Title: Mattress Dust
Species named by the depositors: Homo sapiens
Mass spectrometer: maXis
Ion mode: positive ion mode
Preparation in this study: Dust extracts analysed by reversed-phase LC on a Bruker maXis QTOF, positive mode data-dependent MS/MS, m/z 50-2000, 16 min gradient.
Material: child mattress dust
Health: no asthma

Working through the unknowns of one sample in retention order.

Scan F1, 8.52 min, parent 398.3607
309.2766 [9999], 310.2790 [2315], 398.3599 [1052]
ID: Tentatively CCCCCCCCC=CCCCCCCCC(=O)OCC[N+](C)(C)CCO or a related isomer (C24H48NO3, [M]+). Likely class: Fatty Acyls. Estimated probability 0.58.
Structure candidates for C24H48NO3 [M]+, most likely first: CCCCCCCCC=CCCCCCCCC(=O)OCC[N+](C)(C)CCO: 58%; none of these: 42%
Peak formulas, by exact mass: m/z 309.2766 C20H37O2+ (loss of C4H11NO); m/z 398.3599 C24H48NO3+ precursor

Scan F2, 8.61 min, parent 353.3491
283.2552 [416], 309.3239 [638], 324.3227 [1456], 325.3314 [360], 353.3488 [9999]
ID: C22H45N2O+; most likely C22H44N2O as [M+H]+. No structure assigned. Estimated probability 0.76.
Structure candidates, most likely first: 2-(2-heptadecyl-4,5-dihydroimidazol-1-yl)ethanol, CCCCCCCCCCCCCCCCCC1=NCCN1CCO as [M+H]+: 43%; CCCCCCCCCCCCCCCC1=NCC[N+]1(CC)CCO as [M]+: 4%; none of these: 53%
Peak formulas, by exact mass: m/z 309.3239 C20H41N2+ (loss of C2H4O); m/z 324.3227 C21H42NO+ (loss of CH3N); m/z 353.3488 C22H45N2O+ precursor

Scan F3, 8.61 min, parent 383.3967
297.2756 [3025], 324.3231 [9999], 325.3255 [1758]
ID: Tentatively trimethyl-[3-(octadecanoylamino)propyl]azanium, CCCCCCCCCCCCCCCCCC(=O)NCCC[N+](C)(C)C or a related isomer (C24H51N2O, [M]+). Likely class: Fatty Acyls. Estimated probability 0.51.
Structure candidates for C24H51N2O [M]+, most likely first: trimethyl-[3-(octadecanoylamino)propyl]azanium, CCCCCCCCCCCCCCCCCC(=O)NCCC[N+](C)(C)C: 42%; trimethyl-[2-[methyl(octadecanoyl)amino]ethyl]azanium, CCCCCCCCCCCCCCCCCC(=O)N(C)CC[N+](C)(C)C: 4%; none of these: 54%
Peak formulas, by exact mass: m/z 324.3231 C21H42NO+ (loss of C3H9N)

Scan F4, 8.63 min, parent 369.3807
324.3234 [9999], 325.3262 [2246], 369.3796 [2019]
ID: Likely Stearamidopropyl dimethylamine, CCCCCCCCCCCCCCCCCC(=O)NCCCN(C)C or a close isomer (C23H48N2O, [M+H]+). Likely class: Fatty Acyls. Estimated probability 0.80.
Structure candidates for C23H48N2O [M+H]+, most likely first: Stearamidopropyl dimethylamine, CCCCCCCCCCCCCCCCCC(=O)NCCCN(C)C: 80%; none of these: 20%
Peak formulas, by exact mass: m/z 324.3234 C21H42NO+ (loss of C2H7N); m/z 369.3796 C23H49N2O+ precursor

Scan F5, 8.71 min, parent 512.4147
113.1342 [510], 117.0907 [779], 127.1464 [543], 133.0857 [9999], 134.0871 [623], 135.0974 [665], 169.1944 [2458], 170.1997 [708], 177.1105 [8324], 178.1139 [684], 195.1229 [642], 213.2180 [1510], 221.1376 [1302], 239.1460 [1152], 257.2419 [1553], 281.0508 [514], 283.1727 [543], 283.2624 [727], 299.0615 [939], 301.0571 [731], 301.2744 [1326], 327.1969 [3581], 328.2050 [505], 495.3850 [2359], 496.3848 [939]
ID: Tentatively Dodecylheptaglycol, CCCCCCCCCCCCOCCOCCOCCOCCOCCOCCOCCO or a related isomer (C26H54O8, [M+NH4]+). Likely class: Organooxygen compounds. Estimated probability 0.64.
Structure candidates for C26H54O8 [M+NH4]+, most likely first: Dodecylheptaglycol, CCCCCCCCCCCCOCCOCCOCCOCCOCCOCCOCCO: 64%; none of these: 36%
Peak formulas, by exact mass: m/z 113.1342 C8H17+; m/z 117.0907 C6H13O2+; m/z 127.1464 C9H19+; m/z 133.0857 C6H13O3+; m/z 169.1944 C12H25+; m/z 177.1105 C8H17O4+; m/z 195.1229 C8H19O5+; m/z 221.1376 C10H21O5+; m/z 239.1460 C10H23O6+; m/z 283.1727 C12H27O7+; m/z 495.3850 C26H55O8+ (loss of NH3); m/z 496.3848 C25H54NO8+ (loss of CH4)

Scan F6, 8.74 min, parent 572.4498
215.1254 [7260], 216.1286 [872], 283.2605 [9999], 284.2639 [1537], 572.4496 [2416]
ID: Best ion formula, uncertain: C32H62NO7+. Estimated probability 0.67.
Structure candidates for C32H62NO7 [M]+, most likely first: CCCCCCCCCCCCCCCC(=O)OCC[N+](C)(CCO)CCOC(=O)CCCCCCCC(=O)O (in silico): 14%; none of these: 86%
Peak formulas, by exact mass: m/z 215.1254 C11H19O4+; m/z 283.2605 C18H35O2+; m/z 572.4496 C32H62NO7+ precursor

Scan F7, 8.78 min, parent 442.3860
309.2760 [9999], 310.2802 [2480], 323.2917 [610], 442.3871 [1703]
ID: Best ion formula, uncertain: C26H52NO4+. A better scan would help confirm this. Estimated probability 0.87.
Peak formulas, by exact mass: m/z 309.2760 C20H37O2+ (loss of C6H15NO2); m/z 323.2917 C21H39O2+ (loss of C5H13NO2); m/z 442.3871 C26H52NO4+ precursor

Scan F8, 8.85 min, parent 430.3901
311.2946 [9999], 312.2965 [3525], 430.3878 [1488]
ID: Tentatively bis(2-hydroxyethyl)-methyl-(2-octadecanoyloxyethyl)azanium, CCCCCCCCCCCCCCCCCC(=O)OCC[N+](C)(CCO)CCO or a related isomer (C25H52NO4, [M]+). Estimated probability 0.62.
Structure candidates, most likely first: bis(2-hydroxyethyl)-methyl-(2-octadecanoyloxyethyl)azanium, CCCCCCCCCCCCCCCCCC(=O)OCC[N+](C)(CCO)CCO as [M]+: 62%; 2-(2-prop-2-enoxyethoxy)ethyl octadecanoate, C=CCOCCOCCOC(=O)CCCCCCCCCCCCCCCCC as [M+NH4]+: 4%; 2-[2-[2-(methylamino)ethoxy]ethoxy]ethyl octadecanoate, CCCCCCCCCCCCCCCCCC(=O)OCCOCCOCCNC as [M+H]+: 3%; none of these: 31%
Peak formulas, by exact mass: m/z 311.2946 C20H39O2+ (loss of C5H13NO2); m/z 430.3878 C25H52NO4+ precursor

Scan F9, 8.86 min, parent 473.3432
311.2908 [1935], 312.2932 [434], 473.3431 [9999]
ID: C24H50NaO7+; most likely C24H50O7 as [M+Na]+. No structure assigned. Likely class: Organooxygen compounds. Another ion of the same compound would help confirm this. Estimated probability 0.91.
Peak formulas, by exact mass: m/z 311.2908 C20H39O2+ (loss of C4H11NaO5); m/z 473.3431 C24H50NaO7+ precursor

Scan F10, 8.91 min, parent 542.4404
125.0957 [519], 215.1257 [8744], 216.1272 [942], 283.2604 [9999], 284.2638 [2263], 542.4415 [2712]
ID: Best ion formula, uncertain: C31H60NO6+. Estimated probability 0.67.
Structure candidates for C31H60NO6 [M]+, most likely first: CCCCCCCCCCCCCCCC(=O)OCC[N+](C)(C)CCOC(=O)CCCCCCCC(=O)O (in silico): 15%; none of these: 85%
Peak formulas, by exact mass: m/z 125.0957 C8H13O+; m/z 215.1257 C11H19O4+; m/z 283.2604 C18H35O2+; m/z 542.4415 C31H60NO6+ precursor

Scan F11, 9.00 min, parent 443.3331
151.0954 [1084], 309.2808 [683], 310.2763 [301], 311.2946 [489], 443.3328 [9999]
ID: C23H48NaO6+; most likely C23H48O6 as [M+Na]+. No structure assigned. Likely class: Organooxygen compounds. Another ion of the same compound would help confirm this. Estimated probability 0.88.
Peak formulas, by exact mass: m/z 151.0954 C6H15O4+; m/z 309.2808 C20H37O2+ (loss of C3H11NaO4); m/z 311.2946 C20H39O2+ (loss of C3H9NaO4); m/z 443.3328 C23H48NaO6+ precursor

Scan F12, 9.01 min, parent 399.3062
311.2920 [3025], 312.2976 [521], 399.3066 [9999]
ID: Tentatively 2-[2-[2-(2-tridecan-7-yloxyethoxy)ethoxy]ethoxy]ethanol, CCCCCCC(CCCCCC)OCCOCCOCCOCCO or a related isomer (C21H44O5, [M+Na]+). Likely class: Organooxygen compounds. Another ion of the same compound would help confirm this. Estimated probability 0.51.
Peak formulas, by exact mass: m/z 311.2920 C20H39O2+ (loss of CH5NaO3); m/z 399.3066 C21H44NaO5+ precursor

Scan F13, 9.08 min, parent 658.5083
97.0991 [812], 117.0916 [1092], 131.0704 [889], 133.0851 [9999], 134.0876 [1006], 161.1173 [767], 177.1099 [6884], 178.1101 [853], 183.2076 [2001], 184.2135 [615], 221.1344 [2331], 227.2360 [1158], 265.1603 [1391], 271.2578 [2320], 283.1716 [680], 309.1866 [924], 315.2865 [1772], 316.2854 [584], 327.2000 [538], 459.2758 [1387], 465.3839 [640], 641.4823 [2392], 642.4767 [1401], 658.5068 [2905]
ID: Tentatively C13-Alcohol-10-ethoxylate, CCCCCCCCCCCCCOCCOCCOCCOCCOCCOCCOCCOCCOCCOCCO or a related isomer (C33H68O11, [M+NH4]+). Likely class: Organooxygen compounds. Estimated probability 0.52.
Structure candidates for C33H68O11 [M+NH4]+, most likely first: C13-Alcohol-10-ethoxylate, CCCCCCCCCCCCCOCCOCCOCCOCCOCCOCCOCCOCCOCCOCCO: 41%; CC(C)CCCCCCCCCCOCCOCCOCCOCCOCCOCCOCCOCCOCCOCCO: 4%; none of these: 55%
Peak formulas, by exact mass: m/z 117.0916 C6H13O2+; m/z 131.0704 C6H11O3+; m/z 133.0851 C6H13O3+; m/z 161.1173 C8H17O3+; m/z 221.1344 C17H17+; m/z 227.2360 C15H31O+; m/z 265.1603 C19H21O+; m/z 309.1866 C21H25O2+; m/z 315.2865 C19H39O3+; m/z 316.2854 C18H38NO3+; m/z 327.2000 C14H31O8+; m/z 459.2758 C20H43O11+ (loss of C13H29N); m/z 641.4823 C33H69O11+ (loss of NH3); m/z 642.4767 C32H68NO11+ (loss of CH4); m/z 658.5068 C33H72NO11+ precursor

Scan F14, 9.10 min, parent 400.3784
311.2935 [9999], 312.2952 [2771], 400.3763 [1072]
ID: Tentatively 2-hydroxyethyl-dimethyl-(2-octadecanoyloxyethyl)azanium, CCCCCCCCCCCCCCCCCC(=O)OCC[N+](C)(C)CCO or a related isomer (C24H50NO3, [M]+). Estimated probability 0.59.
Structure candidates for C24H50NO3 [M]+, most likely first: 2-hydroxyethyl-dimethyl-(2-octadecanoyloxyethyl)azanium, CCCCCCCCCCCCCCCCCC(=O)OCC[N+](C)(C)CCO: 59%; none of these: 41%
Peak formulas, by exact mass: m/z 311.2935 C20H39O2+ (loss of C4H11NO); m/z 400.3763 C24H50NO3+ precursor

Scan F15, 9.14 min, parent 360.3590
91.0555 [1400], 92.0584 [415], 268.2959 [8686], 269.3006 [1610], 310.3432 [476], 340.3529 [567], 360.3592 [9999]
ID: The ion is C25H46N+. A better scan would help confirm this.
